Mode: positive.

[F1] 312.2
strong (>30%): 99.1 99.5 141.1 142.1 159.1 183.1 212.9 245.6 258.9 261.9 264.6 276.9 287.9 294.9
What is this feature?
Ion formula probably C16H26NO5+. This spectrum alone may not be enough to confirm it. Retention time: 237 s.

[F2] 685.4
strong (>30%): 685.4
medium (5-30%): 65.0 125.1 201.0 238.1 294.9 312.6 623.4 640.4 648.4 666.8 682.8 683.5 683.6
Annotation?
Ion formula probably C40H61O9+. This spectrum alone may not be enough to confirm it. Retention time: 543 s.

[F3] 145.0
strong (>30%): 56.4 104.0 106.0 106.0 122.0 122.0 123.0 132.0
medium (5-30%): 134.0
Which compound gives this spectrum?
Ion formula probably C2H7ClO3P+. This spectrum alone may not be enough to confirm it. Retention time: 546 s.

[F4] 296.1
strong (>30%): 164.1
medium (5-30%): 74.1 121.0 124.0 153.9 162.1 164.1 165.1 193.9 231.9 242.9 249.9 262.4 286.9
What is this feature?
Ion formula probably C15H22NO3S+. This spectrum alone may not be enough to confirm it. Retention time: 207 s.

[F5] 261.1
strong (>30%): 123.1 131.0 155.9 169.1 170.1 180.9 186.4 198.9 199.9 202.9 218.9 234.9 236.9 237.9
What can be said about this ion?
Ion formula probably C14H17N2O3+. This spectrum alone may not be enough to confirm it. Retention time: 252 s.

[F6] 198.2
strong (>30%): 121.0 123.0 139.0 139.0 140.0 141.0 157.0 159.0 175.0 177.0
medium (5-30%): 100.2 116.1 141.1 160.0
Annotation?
Ion formula probably C12H24NO+. This spectrum alone may not be enough to confirm it. Retention time: 218 s.

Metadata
Organism listed for the study: Actinomyces
Acquired on: maXis
Data set: ICBG Stuffs Upload
MassIVE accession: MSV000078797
